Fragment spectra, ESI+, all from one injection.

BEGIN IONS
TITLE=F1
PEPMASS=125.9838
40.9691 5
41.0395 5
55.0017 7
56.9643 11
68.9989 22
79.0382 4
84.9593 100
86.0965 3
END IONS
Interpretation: Reads as inorganic or metal-containing ion. This scan alone may not settle the call. Estimated probability 0.70. Retention time: 2.7 min.

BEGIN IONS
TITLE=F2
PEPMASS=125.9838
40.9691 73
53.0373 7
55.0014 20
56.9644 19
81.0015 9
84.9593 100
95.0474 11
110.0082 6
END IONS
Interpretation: Reads as inorganic or metal-containing ion. This scan alone may not settle the call. Estimated probability 0.69. Retention time: 2.7 min.

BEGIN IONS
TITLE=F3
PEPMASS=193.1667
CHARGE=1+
41.0375 4 C3H5+
43.0542 54 C3H7+
62.9981 8
71.0850 4 C5H11+
107.0490 7
123.0921 100 C7H11N2+ (loss of C5H10)
135.0438 3
136.9881 4
137.0441 5
137.1072 5 C8H13N2+ (loss of C4H8)
193.1689 13 C12H21N2+ (precursor)
END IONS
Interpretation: Likely formula C12H20N2 ([M+H]+, ion C12H21N2+). Estimated probability 0.83. Retention time: 2.7 min.

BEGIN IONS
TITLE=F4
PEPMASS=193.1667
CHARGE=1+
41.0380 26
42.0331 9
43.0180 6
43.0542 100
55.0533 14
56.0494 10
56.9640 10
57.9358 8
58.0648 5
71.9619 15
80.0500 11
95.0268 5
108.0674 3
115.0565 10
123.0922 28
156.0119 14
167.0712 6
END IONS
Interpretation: Fragments with one fitting formula: 58.0648 C3H8N+, 56.0494 C3H6N+, 55.0533 C4H7+, 43.0542 C3H7+, 42.0331 C2H4N+, 41.0380 C3H5+. No formula scored well. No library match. Retention time: 2.7 min.

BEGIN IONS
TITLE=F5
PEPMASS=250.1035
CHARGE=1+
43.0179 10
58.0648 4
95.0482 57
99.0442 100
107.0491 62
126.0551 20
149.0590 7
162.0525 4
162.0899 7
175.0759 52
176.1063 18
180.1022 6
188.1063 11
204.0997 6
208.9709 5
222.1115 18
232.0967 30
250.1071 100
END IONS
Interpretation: Formula candidates: C11H15F3NO2+, score 0.85; C8H16N3O6+, score 0.09. Top candidate: [M+H]+ of C11H14F3NO2. If C11H15F3NO2+: main product ions: 204.0997 C10H13F3N+, 180.1022 C10H14NO2+, 176.1063 C11H14NO+, 162.0525 C7H7F3N+, 126.0551 C6H8NO2+, 99.0442 C5H7O2+, 95.0482 C6H7O+, 58.0648 C3H8N+, 43.0179 C2H3O+. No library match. Retention time: 2.7 min.

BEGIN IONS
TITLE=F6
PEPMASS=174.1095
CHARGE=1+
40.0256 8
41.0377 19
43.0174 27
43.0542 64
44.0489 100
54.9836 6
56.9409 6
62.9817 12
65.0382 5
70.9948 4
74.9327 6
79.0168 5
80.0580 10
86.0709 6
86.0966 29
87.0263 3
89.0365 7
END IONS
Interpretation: No formula scored well. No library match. Retention time: 2.7 min.

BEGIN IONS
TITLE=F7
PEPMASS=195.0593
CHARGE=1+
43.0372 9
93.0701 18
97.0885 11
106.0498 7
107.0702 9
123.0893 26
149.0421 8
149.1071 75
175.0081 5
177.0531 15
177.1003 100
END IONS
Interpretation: Fragments with one fitting formula: 106.0498 C3H8NO3+, 93.0701 C7H9+. No formula scored well. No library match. Retention time: 2.8 min.

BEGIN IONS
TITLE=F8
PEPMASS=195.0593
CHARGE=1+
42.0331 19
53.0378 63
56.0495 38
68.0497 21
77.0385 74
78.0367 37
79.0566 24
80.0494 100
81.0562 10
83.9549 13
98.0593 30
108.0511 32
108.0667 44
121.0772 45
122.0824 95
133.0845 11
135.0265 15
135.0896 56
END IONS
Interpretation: Fragments with one fitting formula: 80.0494 C5H6N+, 77.0385 C6H5+, 68.0497 C4H6N+, 56.0495 C3H6N+, 53.0378 C4H5+, 42.0331 C2H4N+. No formula scored well. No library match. Retention time: 2.8 min.

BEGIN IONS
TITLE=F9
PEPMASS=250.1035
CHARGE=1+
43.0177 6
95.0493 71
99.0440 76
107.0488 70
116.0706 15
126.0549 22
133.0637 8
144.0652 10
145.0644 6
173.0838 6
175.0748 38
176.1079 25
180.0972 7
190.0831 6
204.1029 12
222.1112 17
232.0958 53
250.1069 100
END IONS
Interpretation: Fragments with one fitting formula: 144.0652 C6H10NO3+, 116.0706 C5H10NO2+, 95.0493 C6H7O+, 43.0177 C2H3O+. Formula candidates: C11H17NNaO4+, score 0.10. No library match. Retention time: 2.8 min.

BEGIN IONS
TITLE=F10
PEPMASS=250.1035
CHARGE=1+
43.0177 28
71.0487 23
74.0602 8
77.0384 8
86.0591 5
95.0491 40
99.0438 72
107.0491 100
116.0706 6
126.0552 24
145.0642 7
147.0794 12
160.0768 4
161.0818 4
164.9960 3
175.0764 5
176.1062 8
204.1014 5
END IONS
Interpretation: Formula candidates: C11H15F3NO2+, score 0.81; C8H16N3O6+, score 0.15. Top candidate: [M+H]+ of C11H14F3NO2. If C11H15F3NO2+: main product ions: 176.1062 C11H14NO+, 147.0794 C10H11O+, 126.0552 C6H8NO2+, 116.0706 C5H10NO2+, 99.0438 C5H7O2+, 86.0591 C4H8NO+, 77.0384 C6H5+, 74.0602 C3H8NO+, 71.0487 C4H7O+, 43.0177 C2H3O+. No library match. Retention time: 2.8 min.

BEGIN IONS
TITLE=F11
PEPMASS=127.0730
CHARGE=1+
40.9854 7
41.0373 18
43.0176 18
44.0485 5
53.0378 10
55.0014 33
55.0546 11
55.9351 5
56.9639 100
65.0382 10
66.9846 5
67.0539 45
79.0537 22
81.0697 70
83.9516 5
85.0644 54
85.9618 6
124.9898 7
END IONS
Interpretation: Fragments with one fitting formula: 79.0537 C6H7+, 67.0539 C5H7+, 65.0382 C5H5+, 55.0546 C4H7+, 53.0378 C4H5+. No formula scored well. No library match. Retention time: 2.8 min.

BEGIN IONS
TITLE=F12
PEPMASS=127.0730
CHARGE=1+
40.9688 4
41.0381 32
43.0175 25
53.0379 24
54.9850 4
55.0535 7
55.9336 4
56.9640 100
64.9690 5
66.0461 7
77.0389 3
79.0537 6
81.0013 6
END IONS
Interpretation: Fragments with one fitting formula: 79.0537 C6H7+, 55.0535 C4H7+, 53.0379 C4H5+, 43.0175 C2H3O+, 41.0381 C3H5+. No formula scored well. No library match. Retention time: 2.8 min.

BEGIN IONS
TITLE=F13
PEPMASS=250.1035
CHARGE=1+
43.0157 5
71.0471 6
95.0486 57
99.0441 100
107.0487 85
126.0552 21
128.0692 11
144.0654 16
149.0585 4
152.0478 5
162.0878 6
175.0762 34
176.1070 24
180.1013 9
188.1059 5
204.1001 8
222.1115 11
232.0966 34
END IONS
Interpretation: Fragments with one fitting formula: 144.0654 C6H10NO3+, 126.0552 C6H8NO2+. Formula candidates: C8H16N3O6+, score 0.17; C11H17NNaO4+, score 0.08. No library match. Retention time: 2.8 min.

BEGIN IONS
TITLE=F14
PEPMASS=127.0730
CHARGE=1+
41.0395 7 C3H5+ (loss of C4H6O2)
43.0179 11 C2H3O+ (loss of C5H8O)
55.0013 20
56.9646 63
57.0328 8 C3H5O+ (loss of C4H6O)
62.0253 8
67.0527 13
76.0155 7
79.0536 20 C6H7+ (loss of CH4O2)
80.0559 7
81.0703 35 C6H9+ (loss of CH2O2)
83.0156 9
85.0641 100 C5H9O+ (loss of C2H2O)
96.9603 9
97.9908 13
109.0644 16 C7H9O+ (loss of H2O)
124.9901 25
127.0753 10 C7H11O2+ (precursor)
END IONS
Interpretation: Likely formula C7H10O2 ([M+H]+, ion C7H11O2+). Estimated probability 0.79. Retention time: 2.8 min.

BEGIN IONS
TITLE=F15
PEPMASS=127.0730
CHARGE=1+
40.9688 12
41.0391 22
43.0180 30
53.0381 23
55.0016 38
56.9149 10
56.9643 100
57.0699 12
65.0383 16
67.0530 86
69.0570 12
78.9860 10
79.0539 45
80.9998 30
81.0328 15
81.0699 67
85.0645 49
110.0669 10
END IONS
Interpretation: Precursor loses C2H4O2 to 67.0530. Fragments with one fitting formula: 57.0699 C4H9+, 53.0381 C4H5+. No formula scored well. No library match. Retention time: 2.8 min.

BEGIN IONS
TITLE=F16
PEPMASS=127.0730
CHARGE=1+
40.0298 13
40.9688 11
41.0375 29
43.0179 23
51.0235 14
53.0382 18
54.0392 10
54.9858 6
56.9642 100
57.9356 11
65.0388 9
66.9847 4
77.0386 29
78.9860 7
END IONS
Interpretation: Fragments with one fitting formula: 53.0382 C4H5+, 51.0235 C4H3+, 41.0375 C3H5+. No formula scored well. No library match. Retention time: 2.8 min.

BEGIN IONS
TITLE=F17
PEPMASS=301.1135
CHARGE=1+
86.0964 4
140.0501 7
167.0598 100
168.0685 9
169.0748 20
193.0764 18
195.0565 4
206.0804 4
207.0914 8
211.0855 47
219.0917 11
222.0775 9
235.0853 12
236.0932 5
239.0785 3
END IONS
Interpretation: Formula candidates: C17H15F2N2O+, score 0.08. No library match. Retention time: 2.8 min.

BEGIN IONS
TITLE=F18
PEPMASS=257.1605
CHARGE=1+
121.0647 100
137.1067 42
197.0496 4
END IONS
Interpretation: Formula candidates: C11H21N4O3+, score 0.62. Top candidate: [M+H]+ of C11H20N4O3. If C11H21N4O3+: peaks explained: 137.1067 C8H13N2+, 121.0647 C8H9O+. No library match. Retention time: 2.8 min.

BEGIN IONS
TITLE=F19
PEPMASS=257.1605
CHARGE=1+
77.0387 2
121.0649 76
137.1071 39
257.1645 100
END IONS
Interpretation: Formula candidates: C11H21N4O3+, score 0.51. Top candidate: [M+H]+ of C11H20N4O3. If C11H21N4O3+: assigned ions: 137.1071 C8H13N2+, 121.0649 C8H9O+. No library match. Retention time: 2.9 min.

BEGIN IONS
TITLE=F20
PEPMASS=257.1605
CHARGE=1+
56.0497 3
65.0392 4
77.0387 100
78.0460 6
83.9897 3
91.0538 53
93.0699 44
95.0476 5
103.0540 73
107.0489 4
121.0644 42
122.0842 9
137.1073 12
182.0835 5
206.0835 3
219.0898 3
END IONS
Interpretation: Fragments with one fitting formula: 137.1073 C8H13N2+, 103.0540 C8H7+, 91.0538 C7H7+. Commonly read as 91.0538 (benzyl or tropylium), though other structures fit. Formula candidates: C11H21N4O3+, score 0.26. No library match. Retention time: 2.9 min.

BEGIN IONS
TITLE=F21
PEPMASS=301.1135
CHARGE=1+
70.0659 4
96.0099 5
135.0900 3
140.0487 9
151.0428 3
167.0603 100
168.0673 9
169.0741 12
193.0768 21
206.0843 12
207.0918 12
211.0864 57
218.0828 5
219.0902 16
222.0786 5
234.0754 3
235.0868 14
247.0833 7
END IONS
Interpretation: Formula candidates: C17H15F2N2O+, score 0.08. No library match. Retention time: 2.9 min.

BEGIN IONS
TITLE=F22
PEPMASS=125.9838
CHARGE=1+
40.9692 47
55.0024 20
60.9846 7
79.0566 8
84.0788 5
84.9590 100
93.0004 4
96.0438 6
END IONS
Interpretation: Reads as inorganic or metal-containing ion. This scan alone may not settle the call. Estimated probability 0.77. Retention time: 2.9 min.

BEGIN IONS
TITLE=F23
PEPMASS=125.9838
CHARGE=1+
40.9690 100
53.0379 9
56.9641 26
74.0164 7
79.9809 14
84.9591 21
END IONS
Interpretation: Reads as inorganic or metal-containing ion. Estimated probability 0.80. Retention time: 2.9 min.

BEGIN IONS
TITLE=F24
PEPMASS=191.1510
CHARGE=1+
41.0374 8 C3H5+
55.0539 9 C4H7+
67.0545 7 C5H7+
68.0497 6 C4H6N+
69.0575 6
77.0388 6 C6H5+
81.0700 6 C6H9+
108.0677 16 C6H8N2+•
108.0802 11 C7H10N+ (loss of C5H9N)
109.0760 14 C6H9N2+ (loss of C6H10)
121.0756 15 C7H9N2+ (loss of C5H10)
128.0490 5
135.0927 8
149.1071 100 C9H13N2+ (loss of C3H6)
150.1156 15 C9H14N2+•
163.1211 7
176.1304 6
191.1540 55 C12H19N2+ (precursor)
END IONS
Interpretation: Likely formula C12H18N2 ([M+H]+, ion C12H19N2+). Estimated probability 0.83. Retention time: 2.9 min.

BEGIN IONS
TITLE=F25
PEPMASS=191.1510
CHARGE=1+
41.0373 11
42.0331 11 C2H4N+
69.0571 13
80.0495 12 C5H6N+
91.0534 15 C7H7+
93.0695 12 C7H9+ (loss of C5H10N2)
108.0691 18 C6H8N2+•
108.0809 22 C7H10N+ (loss of C5H9N)
109.0752 41 C6H9N2+ (loss of C6H10)
121.0765 30 C7H9N2+ (loss of C5H10)
135.0917 16 C8H11N2+ (loss of C4H8)
149.1072 100 C9H13N2+ (loss of C3H6)
150.1161 31
161.1077 17 C10H13N2+ (loss of C2H6)
163.1227 12 C10H15N2+ (loss of C2H4)
175.1231 11 C11H15N2+ (loss of CH4)
189.1362 15
191.1528 98 C12H19N2+ (precursor)
END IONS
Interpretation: Likely formula C12H18N2 ([M+H]+, ion C12H19N2+). Estimated probability 0.83. Retention time: 2.9 min.

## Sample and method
Species: Penicillium atrosanguineum
Mass spectrometer: 6545 Q-TOF LC/MS
Preparation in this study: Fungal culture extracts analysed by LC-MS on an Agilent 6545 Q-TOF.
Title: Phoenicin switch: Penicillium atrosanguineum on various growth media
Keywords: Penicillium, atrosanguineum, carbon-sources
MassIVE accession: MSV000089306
